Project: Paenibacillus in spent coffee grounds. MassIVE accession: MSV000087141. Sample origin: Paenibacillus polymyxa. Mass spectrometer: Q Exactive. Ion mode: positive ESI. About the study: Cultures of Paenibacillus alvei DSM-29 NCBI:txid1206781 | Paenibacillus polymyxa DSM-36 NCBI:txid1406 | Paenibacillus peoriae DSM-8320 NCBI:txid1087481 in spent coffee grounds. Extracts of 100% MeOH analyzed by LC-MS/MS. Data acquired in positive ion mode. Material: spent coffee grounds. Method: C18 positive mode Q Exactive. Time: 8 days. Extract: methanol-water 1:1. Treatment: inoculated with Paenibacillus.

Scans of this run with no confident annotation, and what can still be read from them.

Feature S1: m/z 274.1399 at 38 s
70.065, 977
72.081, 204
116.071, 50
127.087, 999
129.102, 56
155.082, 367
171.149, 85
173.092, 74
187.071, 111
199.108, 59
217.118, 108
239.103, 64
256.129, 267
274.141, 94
[M+H]+ of C11H19N3O5; a weak lead is Gly-Pro-Thr, CC(O)C(NC(=O)C1CCCN1C(=O)CN)C(=O)O or something close to it. Likely class: Polypeptides.
Fragment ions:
70.065 C4H8N+
72.081 C4H10N+
116.071 C5H10NO2+
127.087 C6H11N2O+
129.102 C6H13N2O+
155.082 C7H11N2O2+
171.149 C9H19N2O+
173.092 C7H13N2O3+
187.071 C7H11N2O4+ (C4H9NO lost)
199.108 C9H15N2O3+ (C2H5NO2 lost)
217.118 C9H17N2O4+ (C2H3NO lost)
239.103 C11H15N2O4+ (H2O + NH3 lost)
256.129 C11H18N3O4+ (H2O lost)
274.141 C11H20N3O5+ precursor
Chance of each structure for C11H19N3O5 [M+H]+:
0.38 Gly-Pro-Thr, CC(O)C(NC(=O)C1CCCN1C(=O)CN)C(=O)O
0.62 not listed

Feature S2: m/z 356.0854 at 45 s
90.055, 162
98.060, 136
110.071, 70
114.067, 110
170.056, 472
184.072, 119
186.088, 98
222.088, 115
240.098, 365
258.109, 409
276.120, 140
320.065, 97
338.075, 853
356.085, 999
Mass differences fit H2O to 338.075, 2 H2O to 320.065, HPO3 to 276.120, H3PO4 to 258.109. Tentative formulas, best first: C10H19N3O9P+ 0.62; C11H19ClN3O8+ 0.10. If right, neutral C10H18N3O9P, [M+H]+. If C10H19N3O9P+: main product ions: 338.075 C10H17N3O8P+, 320.065 C10H15N3O7P+, 276.120 C10H18N3O6+, 258.109 C10H16N3O5+, 186.088 C7H12N3O3+, 184.072 C7H10N3O3+, 170.056 C6H8N3O3+, 114.067 C4H8N3O+, 110.071 C5H8N3+, 98.060 C5H8NO+, 90.055 C3H8NO2+.

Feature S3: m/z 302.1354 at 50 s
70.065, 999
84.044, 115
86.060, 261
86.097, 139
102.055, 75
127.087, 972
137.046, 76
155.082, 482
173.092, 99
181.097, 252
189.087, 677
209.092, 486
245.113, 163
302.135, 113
Best ion formula, uncertain: C12H20N3O6+. A better scan would help confirm this.
Fragment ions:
70.065 C4H8N+
84.044 C4H6NO+
86.060 C4H8NO+
86.097 C5H12N+
102.055 C4H8NO2+
127.087 C6H11N2O+
155.082 C7H11N2O2+
173.092 C7H13N2O3+
181.097 C9H13N2O2+
189.087 C7H13N2O4+
209.092 C10H13N2O3+ (C2H7NO3 lost)
245.113 C10H17N2O5+ (C2H3NO lost)
302.135 C12H20N3O6+ precursor
Chance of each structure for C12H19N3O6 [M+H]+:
0.14 NC(CCC(=O)NCC(=O)N1CCCC1C(=O)O)C(=O)O (in silico)
0.86 not listed

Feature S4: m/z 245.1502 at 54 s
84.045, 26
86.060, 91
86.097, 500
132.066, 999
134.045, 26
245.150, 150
Likely CC(C)CC(N)C(=O)N1CC(O)CC1C(=O)O or a close isomer (C11H20N2O4, [M+H]+). Likely class: Carboxylic acids and derivatives.
Fragment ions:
86.060 C4H8NO+
86.097 C5H12N+
132.066 C5H10NO3+
245.150 C11H21N2O4+ precursor
Chance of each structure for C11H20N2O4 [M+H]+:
0.70 CC(C)CC(N)C(=O)N1CC(O)CC1C(=O)O
0.13 isoleucyl-hydroxyproline, CCC(C)C(N)C(=O)N1CC(O)CC1C(=O)O
0.17 not listed

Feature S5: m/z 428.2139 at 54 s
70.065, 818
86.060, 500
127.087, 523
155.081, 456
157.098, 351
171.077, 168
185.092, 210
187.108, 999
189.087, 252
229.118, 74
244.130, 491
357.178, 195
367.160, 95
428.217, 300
Likely formula C18H29N5O7 ([M+H]+, ion C18H30N5O7+).
Fragment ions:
70.065 C4H8N+
86.060 C4H8NO+
127.087 C6H11N2O+
155.081 C7H11N2O2+
157.098 C7H13N2O2+
171.077 C7H11N2O3+
185.092 C8H13N2O3+
187.108 C8H15N2O3+
189.087 C7H13N2O4+
229.118 C10H17N2O4+
244.130 C10H18N3O4+
367.160 C16H23N4O6+ (C2H7NO lost)
428.217 C18H30N5O7+ precursor

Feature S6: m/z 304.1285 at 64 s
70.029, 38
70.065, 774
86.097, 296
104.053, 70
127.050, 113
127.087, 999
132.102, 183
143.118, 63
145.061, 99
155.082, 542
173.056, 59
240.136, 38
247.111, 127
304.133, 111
Small ions: 173.056 C6H9N2O4+, 155.082 C7H11N2O2+, 145.061 C5H9N2O3+, 143.118 C7H15N2O+, 132.102 C6H14NO2+, 127.087 C6H11N2O+, 127.050 C5H7N2O2+, 86.097 C5H12N+, 70.065 C4H8N+.

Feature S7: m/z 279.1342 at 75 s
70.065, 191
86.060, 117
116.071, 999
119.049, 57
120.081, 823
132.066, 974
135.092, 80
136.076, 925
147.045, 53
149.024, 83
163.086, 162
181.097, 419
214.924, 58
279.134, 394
Likely tyrosyl-proline, NC(Cc1ccc(O)cc1)C(=O)N1CCCC1C(=O)O or a close isomer (C14H18N2O4, [M+H]+). Likely class: Carboxylic acids and derivatives.
Fragment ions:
70.065 C4H8N+
86.060 C4H8NO+
116.071 C5H10NO2+
119.049 C8H7O+
120.081 C8H10N+
132.066 C5H10NO3+
135.092 C8H11N2+
136.076 C8H10NO+
147.045 C9H7O2+
149.024 C8H5O3+
163.086 C9H11N2O+
181.097 C9H13N2O2+ (C5H6O2 lost)
279.134 C14H19N2O4+ precursor
Chance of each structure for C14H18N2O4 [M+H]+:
0.32 tyrosyl-proline, NC(Cc1ccc(O)cc1)C(=O)N1CCCC1C(=O)O
0.12 NC(Cc1ccccc1)C(=O)N1CC(O)CC1C(=O)O
0.56 not listed

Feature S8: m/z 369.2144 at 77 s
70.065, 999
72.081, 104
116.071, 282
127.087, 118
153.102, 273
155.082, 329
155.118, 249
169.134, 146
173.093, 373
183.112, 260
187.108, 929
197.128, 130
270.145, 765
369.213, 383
Best ion formula, uncertain: C17H29N4O5+.
Fragment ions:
70.065 C4H8N+
72.081 C4H10N+
116.071 C5H10NO2+
127.087 C6H11N2O+
153.102 C8H13N2O+
155.082 C7H11N2O2+
155.118 C8H15N2O+
169.134 C9H17N2O+
173.093 C7H13N2O3+
183.112 C9H15N2O2+
187.108 C8H15N2O3+
197.128 C10H17N2O2+
270.145 C12H20N3O4+ (C5H9NO lost)
369.213 C17H29N4O5+ precursor
Chance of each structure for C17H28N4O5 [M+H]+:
0.08 Pro-Val-Gly-Pro, CC(C)C(NC(=O)C1CCCN1)C(=O)NCC(=O)N1CCCC1C(=O)O
0.08 CC(C)C(N)C(=O)N1CCCC1C(=O)N1CCCC1C(=O)NCC(=O)O (in silico)
0.04 CC(C)C(N)C(=O)N1CCCC1C(=O)NCC(=O)N1CCCC1C(=O)O (in silico)
0.80 not listed

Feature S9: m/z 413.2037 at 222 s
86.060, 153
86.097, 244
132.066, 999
Likely formula C18H28N4O7 ([M+H]+, ion C18H29N4O7+).
Fragment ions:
86.060 C4H8NO+
86.097 C5H12N+
132.066 C5H10NO3+

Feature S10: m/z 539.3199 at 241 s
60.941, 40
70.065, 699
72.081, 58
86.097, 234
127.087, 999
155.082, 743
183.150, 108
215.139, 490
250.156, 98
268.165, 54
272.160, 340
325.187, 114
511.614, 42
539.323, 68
[M+H]+ of C25H42N6O7; a weak lead is CCC(C)C(NC(=O)C1CCCN1C(=O)CN)C(=O)NCC(=O)N1CCCC1C(=O)NC(C(=O)O)C(C)C or something close to it. Likely class: Polypeptides.
Fragment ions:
70.065 C4H8N+
72.081 C4H10N+
86.097 C5H12N+
127.087 C6H11N2O+
155.082 C7H11N2O2+
183.150 C10H19N2O+
215.139 C10H19N2O3+
250.156 C13H20N3O2+
268.165 C13H22N3O3+
272.160 C12H22N3O4+
325.187 C15H25N4O4+
539.323 C25H43N6O7+ precursor
Chance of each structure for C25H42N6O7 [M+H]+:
0.33 CCC(C)C(NC(=O)C1CCCN1C(=O)CN)C(=O)NCC(=O)N1CCCC1C(=O)NC(C(=O)O)C(C)C
0.05 CC(C)CC(NC(=O)C1CCCN1C(=O)CN)C(=O)NCC(=O)N1CCCC1C(=O)NC(C(=O)O)C(C)C (in silico)
0.62 not listed

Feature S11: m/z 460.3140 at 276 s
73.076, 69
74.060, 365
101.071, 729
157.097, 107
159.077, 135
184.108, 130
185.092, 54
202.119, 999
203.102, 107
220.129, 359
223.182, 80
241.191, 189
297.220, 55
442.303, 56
[M+H]+ of C21H41N5O6; a weak lead is CCCCCCCCC(=O)NC(CCN)C(=O)NC(C(=O)NC(CCN)C(=O)O)C(C)O or something close to it. Likely class: Polypeptides.
Fragment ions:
73.076 C3H9N2+
74.060 C3H8NO+
101.071 C4H9N2O+
157.097 C7H13N2O2+
159.077 C6H11N2O3+
184.108 C8H14N3O2+
185.092 C8H13N2O3+
202.119 C8H16N3O3+
203.102 C8H15N2O4+
220.129 C8H18N3O4+
223.182 C13H23N2O+
241.191 C13H25N2O2+
442.303 C21H40N5O5+ (H2O lost)
Chance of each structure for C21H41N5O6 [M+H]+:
0.66 CCCCCCCCC(=O)NC(CCN)C(=O)NC(C(=O)NC(CCN)C(=O)O)C(C)O
0.34 not listed

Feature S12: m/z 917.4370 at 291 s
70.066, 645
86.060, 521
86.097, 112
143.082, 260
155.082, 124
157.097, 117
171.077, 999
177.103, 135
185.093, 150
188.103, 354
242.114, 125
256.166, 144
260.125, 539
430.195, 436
Small ions: 171.077 C7H11N2O3+, 157.097 C7H13N2O2+, 155.082 C7H11N2O2+, 143.082 C6H11N2O2+, 86.097 C5H12N+, 86.060 C4H8NO+, 70.066 C4H8N+.
